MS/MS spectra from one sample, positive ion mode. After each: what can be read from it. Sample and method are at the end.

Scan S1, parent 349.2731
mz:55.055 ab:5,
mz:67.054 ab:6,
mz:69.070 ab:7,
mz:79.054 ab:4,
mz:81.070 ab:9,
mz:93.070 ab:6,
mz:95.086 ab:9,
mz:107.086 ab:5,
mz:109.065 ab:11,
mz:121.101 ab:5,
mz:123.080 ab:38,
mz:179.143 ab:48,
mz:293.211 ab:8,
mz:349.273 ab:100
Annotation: [M+H]+ of C22H36O3; a weak lead is 12,15-Epoxy-13,14-dimethyleicosa-10,12,14-trienoic acid, CCCCCc1oc(C=CCCCCCCCCC(=O)O)c(C)c1C or something close to it. Class: Fatty Acyls. Eluted at 3.2 min.
Candidates for C22H36O3 [M+H]+, with the chance of each: 12,15-Epoxy-13,14-dimethyleicosa-10,12,14-trienoic acid, CCCCCc1oc(C=CCCCCCCCCC(=O)O)c(C)c1C, p=0.54 | not listed, p=0.46
Annotated peaks: 349.273 C22H37O3+ (precursor) | 293.211 C18H29O3+ | 179.143 C12H19O+ | 123.080 C8H11O+ | 121.101 C9H13+ | 109.065 C7H9O+ | 107.086 C8H11+ | 95.086 C7H11+ | 93.070 C7H9+ | 81.070 C6H9+ | 79.054 C6H7+ | 69.070 C5H9+ | 67.054 C5H7+ | 55.055 C4H7+

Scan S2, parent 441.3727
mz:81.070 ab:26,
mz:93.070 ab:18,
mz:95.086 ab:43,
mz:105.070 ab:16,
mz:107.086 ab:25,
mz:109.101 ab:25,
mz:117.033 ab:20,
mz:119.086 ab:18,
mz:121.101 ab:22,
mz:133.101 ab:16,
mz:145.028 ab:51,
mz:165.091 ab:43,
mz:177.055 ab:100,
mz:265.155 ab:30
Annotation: Ion C30H49O2+, likely [M+H]+ of C30H48O2; structure open. Class: Prenol lipids. Eluted at 3.2 min.
Candidates for C30H48O2 [M+H]+, with the chance of each: allobetulone, CC1(C)CCC23CCC4(C)C(CCC5C6(C)CCC(=O)C(C)(C)C6CCC54C)C2C1OC3, p=0.08 | Canophyllal, CC1C(=O)CCC2C1(C)CCC1C2(C)CCC2(C)C3CC(C)(C)CCC3(C=O)CCC12C, p=0.06 | not listed, p=0.86
Annotated peaks: 165.091 C10H13O2+ | 145.028 C9H5O2+ | 133.101 C10H13+ | 121.101 C9H13+ | 119.086 C9H11+ | 117.033 C8H5O+ | 109.101 C8H13+ | 107.086 C8H11+ | 105.070 C8H9+ | 95.086 C7H11+ | 93.070 C7H9+ | 81.070 C6H9+

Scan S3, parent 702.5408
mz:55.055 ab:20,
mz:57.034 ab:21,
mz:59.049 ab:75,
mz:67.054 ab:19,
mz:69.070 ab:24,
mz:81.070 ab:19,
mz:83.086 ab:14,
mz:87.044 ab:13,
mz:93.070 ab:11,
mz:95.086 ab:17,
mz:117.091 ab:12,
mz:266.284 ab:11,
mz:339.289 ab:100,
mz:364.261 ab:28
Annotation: Probably PE O-34:2, C39H76NO7P, as [M+H]+. Eluted at 4.1 min.
Annotated peaks: 364.261 C18H39NO4P+ | 339.289 C21H39O3+ | 266.284 C18H36N+ | 117.091 C6H13O2+ | 95.086 C7H11+ | 93.070 C7H9+ | 87.044 C4H7O2+ | 83.086 C6H11+ | 81.070 C6H9+ | 69.070 C5H9+ | 67.054 C5H7+ | 59.049 C3H7O+ | 57.034 C3H5O+ | 55.055 C4H7+

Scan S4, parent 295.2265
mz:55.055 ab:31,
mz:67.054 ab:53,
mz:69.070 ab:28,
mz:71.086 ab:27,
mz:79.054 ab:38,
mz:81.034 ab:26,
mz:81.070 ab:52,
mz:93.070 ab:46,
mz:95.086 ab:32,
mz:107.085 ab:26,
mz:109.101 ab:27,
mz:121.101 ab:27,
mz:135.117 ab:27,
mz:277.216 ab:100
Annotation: Tentatively the lipid FA 18:3;O (C18H30O3, [M+H]+). Eluted at 4.2 min.
Annotated peaks: 277.216 C18H29O2+ | 135.117 C10H15+ | 121.101 C9H13+ | 109.101 C8H13+ | 107.085 C8H11+ | 95.086 C7H11+ | 93.070 C7H9+ | 81.070 C6H9+ | 81.034 C5H5O+ | 79.054 C6H7+ | 71.086 C5H11+ | 69.070 C5H9+ | 67.054 C5H7+ | 55.055 C4H7+

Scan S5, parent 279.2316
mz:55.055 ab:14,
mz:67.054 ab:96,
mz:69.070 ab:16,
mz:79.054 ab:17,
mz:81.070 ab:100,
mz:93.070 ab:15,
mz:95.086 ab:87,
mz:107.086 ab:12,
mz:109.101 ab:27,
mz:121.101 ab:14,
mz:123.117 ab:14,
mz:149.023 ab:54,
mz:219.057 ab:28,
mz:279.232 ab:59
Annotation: Tentatively the lipid FA 18:2;O (C18H32O3, [M+H-H2O]+). Eluted at 4.2 min.
Annotated peaks: 279.232 C18H31O2+ (precursor) | 123.117 C9H15+ | 121.101 C9H13+ | 109.101 C8H13+ | 107.086 C8H11+ | 95.086 C7H11+ | 93.070 C7H9+ | 81.070 C6H9+ | 79.054 C6H7+ | 69.070 C5H9+ | 67.054 C5H7+ | 55.055 C4H7+

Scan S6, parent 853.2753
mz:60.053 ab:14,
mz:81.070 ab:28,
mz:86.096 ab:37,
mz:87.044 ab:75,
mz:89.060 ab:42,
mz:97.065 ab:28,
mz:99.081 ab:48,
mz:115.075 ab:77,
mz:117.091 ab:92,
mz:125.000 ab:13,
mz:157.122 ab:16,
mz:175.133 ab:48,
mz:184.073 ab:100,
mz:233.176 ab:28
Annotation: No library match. No confident formula. Small ions: 157.122 C9H17O2+, 117.091 C6H13O2+, 115.075 C6H11O2+, 99.081 C6H11O+, 97.065 C6H9O+, 89.060 C4H9O2+, 87.044 C4H7O2+, 86.096 C5H12N+, 81.070 C6H9+. Possible markers: 89.060 (polyethylene glycol unit). Eluted at 4.6 min.

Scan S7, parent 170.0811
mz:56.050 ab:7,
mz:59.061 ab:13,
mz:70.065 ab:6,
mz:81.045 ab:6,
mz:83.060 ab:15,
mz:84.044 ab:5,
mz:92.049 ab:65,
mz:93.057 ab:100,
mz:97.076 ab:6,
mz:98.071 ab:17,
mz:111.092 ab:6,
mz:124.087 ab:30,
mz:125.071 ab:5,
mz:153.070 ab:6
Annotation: Ion formula probably C8H12NO3+. Eluted at 5.1 min.
Annotated peaks: 93.057 C6H7N+• | 92.049 C6H6N+ | 84.044 C4H6NO+ | 70.065 C4H8N+ | 56.050 C3H6N+

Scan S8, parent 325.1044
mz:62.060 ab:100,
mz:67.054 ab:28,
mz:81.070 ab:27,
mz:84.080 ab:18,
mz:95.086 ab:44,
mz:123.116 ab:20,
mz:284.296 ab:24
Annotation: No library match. No confident formula. Small ions: 95.086 C7H11+, 84.080 C5H10N+, 81.070 C6H9+, 67.054 C5H7+, 62.060 C2H8NO+. Possible markers: 84.080 (lysine or pipecolate immonium). Eluted at 5.2 min.

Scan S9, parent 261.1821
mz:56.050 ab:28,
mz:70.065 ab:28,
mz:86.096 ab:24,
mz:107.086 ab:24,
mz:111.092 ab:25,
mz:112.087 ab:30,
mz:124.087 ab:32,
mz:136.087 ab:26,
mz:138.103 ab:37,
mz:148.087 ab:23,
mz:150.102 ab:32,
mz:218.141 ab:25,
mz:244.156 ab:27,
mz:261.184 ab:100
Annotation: Ion C13H21N6+, likely [M+H]+ of C13H20N6; structure open. Eluted at 5.2 min.
Annotated peaks: 261.184 C13H21N6+ (precursor) | 244.156 C13H18N5+ | 218.141 C11H16N5+ | 150.102 C8H12N3+ | 148.087 C8H10N3+ | 138.103 C7H12N3+ | 136.087 C7H10N3+ | 124.087 C6H10N3+ | 112.087 C5H10N3+ | 111.092 C6H11N2+ | 107.086 C8H11+ | 86.096 C5H12N+ | 70.065 C4H8N+ | 56.050 C3H6N+

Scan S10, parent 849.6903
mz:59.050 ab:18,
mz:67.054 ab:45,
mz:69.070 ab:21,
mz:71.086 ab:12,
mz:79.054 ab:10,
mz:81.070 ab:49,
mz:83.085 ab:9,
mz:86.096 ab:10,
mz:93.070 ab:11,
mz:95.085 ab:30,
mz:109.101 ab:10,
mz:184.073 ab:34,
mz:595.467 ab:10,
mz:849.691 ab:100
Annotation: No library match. No confident formula. Small ions: 109.101 C8H13+, 95.085 C7H11+, 93.070 C7H9+, 86.096 C5H12N+, 83.085 C6H11+, 81.070 C6H9+, 79.054 C6H7+, 71.086 C5H11+, 69.070 C5H9+, 67.054 C5H7+, 59.050 C3H7O+. Eluted at 5.5 min.

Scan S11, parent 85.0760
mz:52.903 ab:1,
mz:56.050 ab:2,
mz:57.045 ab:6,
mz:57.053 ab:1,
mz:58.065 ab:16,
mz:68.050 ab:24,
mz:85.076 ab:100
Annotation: The ion is C4H9N2+. A better scan would help confirm this. Eluted at 5.6 min.
Annotated peaks: 85.076 C4H9N2+ (precursor) | 68.050 C4H6N+ | 58.065 C3H8N+ | 57.045 C2H5N2+ | 56.050 C3H6N+

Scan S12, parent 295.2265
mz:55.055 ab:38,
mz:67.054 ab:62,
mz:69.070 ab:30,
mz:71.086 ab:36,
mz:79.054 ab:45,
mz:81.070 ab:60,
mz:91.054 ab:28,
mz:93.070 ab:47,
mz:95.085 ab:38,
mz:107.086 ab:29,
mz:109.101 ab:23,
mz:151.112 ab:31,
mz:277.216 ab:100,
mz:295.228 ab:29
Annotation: Tentatively the lipid FA 18:3;O (C18H30O3, [M+H]+). Eluted at 5.8 min.
Annotated peaks: 295.228 C18H31O3+ (precursor) | 277.216 C18H29O2+ | 151.112 C10H15O+ | 109.101 C8H13+ | 107.086 C8H11+ | 95.085 C7H11+ | 93.070 C7H9+ | 91.054 C7H7+ | 81.070 C6H9+ | 79.054 C6H7+ | 71.086 C5H11+ | 69.070 C5H9+ | 67.054 C5H7+ | 55.055 C4H7+

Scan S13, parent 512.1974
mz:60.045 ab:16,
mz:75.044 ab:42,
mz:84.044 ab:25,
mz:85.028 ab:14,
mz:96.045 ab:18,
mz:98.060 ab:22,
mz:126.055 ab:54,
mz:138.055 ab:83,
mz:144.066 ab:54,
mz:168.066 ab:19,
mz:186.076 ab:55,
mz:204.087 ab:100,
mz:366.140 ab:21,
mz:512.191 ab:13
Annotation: [M+H-H2O]+ of C20H35NO15; a weak lead is globo-H, CC(=O)NC1C(O)OC(CO)C(O)C1OC1OC(CO)C(O)C(O)C1OC1OC(C)C(O)C(O)C1O or something close to it. Class: Organooxygen compounds. Eluted at 5.8 min.
Candidates for C20H35NO15 [M+H-H2O]+, with the chance of each: Glycan Le-X Trisaccharide, CC(=O)NC1C(O)OC(CO)C(OC2OC(CO)C(O)C(O)C2O)C1OC1OC(C)C(O)C(O)C1O, p=0.12 | globo-H, CC(=O)NC1C(O)OC(CO)C(O)C1OC1OC(CO)C(O)C(O)C1OC1OC(C)C(O)C(O)C1O, p=0.06 | Glycan Le-A Trisaccharide, CC(=O)NC1C(O)OC(CO)C(OC2OC(C)C(O)C(O)C2O)C1OC1OC(CO)C(O)C(O)C1O, p=0.03 | Glycan A-Trisaccharide, CC(=O)NC1C(OC2C(O)C(CO)OC(O)C2OC2OC(C)C(O)C(O)C2O)OC(CO)C(O)C1O, p=0.03 | not listed, p=0.76
Annotated peaks: 366.140 C14H24NO10+ | 204.087 C8H14NO5+ | 186.076 C8H12NO4+ | 168.066 C8H10NO3+ | 144.066 C6H10NO3+ | 138.055 C7H8NO2+ | 126.055 C6H8NO2+ | 98.060 C5H8NO+ | 96.045 C5H6NO+ | 85.028 C4H5O2+ | 84.044 C4H6NO+ | 75.044 C3H7O2+ | 60.045 C2H6NO+

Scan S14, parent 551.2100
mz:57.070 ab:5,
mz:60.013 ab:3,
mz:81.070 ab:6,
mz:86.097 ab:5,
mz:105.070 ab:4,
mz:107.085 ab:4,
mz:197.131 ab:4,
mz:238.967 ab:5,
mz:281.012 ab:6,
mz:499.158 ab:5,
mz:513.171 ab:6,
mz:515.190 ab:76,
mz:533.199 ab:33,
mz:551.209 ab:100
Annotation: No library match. Candidate ion formulas, none certain: C25H36NaO12+ (81% of fragment height). Top candidate: [M+Na]+ of C25H36O12. If C25H36NaO12+: fragments: 533.199 C25H34NaO11+, 281.012 C6H10NaO11+, 238.967 C5H3O11+, 107.085 C8H11+, 105.070 C8H9+, 81.070 C6H9+, 57.070 C4H9+. Neutral losses: H2O to 533.199, 2 H2O to 515.190. Eluted at 5.8 min.

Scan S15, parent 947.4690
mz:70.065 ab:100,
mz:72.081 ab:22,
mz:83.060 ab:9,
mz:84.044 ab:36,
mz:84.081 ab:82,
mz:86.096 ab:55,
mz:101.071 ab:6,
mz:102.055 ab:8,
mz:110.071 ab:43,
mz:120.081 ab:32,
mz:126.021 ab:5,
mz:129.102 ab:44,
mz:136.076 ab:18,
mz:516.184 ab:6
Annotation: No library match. No confident formula. Small ions: 136.076 C8H10NO+, 129.102 C6H13N2O+, 120.081 C8H10N+, 110.071 C5H8N3+, 102.055 C4H8NO2+, 101.071 C4H9N2O+, 86.096 C5H12N+, 84.081 C5H10N+, 84.044 C4H6NO+, 83.060 C4H7N2+, 72.081 C4H10N+, 70.065 C4H8N+. Possible markers: 136.076 (tyrosine immonium), 120.081 (phenylalanine immonium), 110.071 (histidine immonium). Eluted at 6.1 min.

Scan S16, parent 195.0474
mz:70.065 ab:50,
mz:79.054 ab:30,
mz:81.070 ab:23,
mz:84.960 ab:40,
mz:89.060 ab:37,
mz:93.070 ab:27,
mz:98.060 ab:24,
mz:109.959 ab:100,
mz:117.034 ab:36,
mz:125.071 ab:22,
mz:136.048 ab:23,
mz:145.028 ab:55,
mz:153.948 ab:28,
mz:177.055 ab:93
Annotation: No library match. No confident formula. Small ions: 93.070 C7H9+, 81.070 C6H9+, 79.054 C6H7+. Eluted at 6.2 min.

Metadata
Organism or sample type: Mus musculus
Mass spectrometer: Q Exactive
Preparation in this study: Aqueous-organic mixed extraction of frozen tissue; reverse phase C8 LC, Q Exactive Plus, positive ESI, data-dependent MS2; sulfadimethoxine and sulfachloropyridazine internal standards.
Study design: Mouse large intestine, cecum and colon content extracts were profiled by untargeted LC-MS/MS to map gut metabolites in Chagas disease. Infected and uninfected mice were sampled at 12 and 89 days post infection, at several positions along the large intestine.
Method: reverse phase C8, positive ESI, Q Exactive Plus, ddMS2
Time: 89 days post infection
Treatment: uninfected control
Material: colon contents
Data set: Mice GIMap Large-Intestine Positive
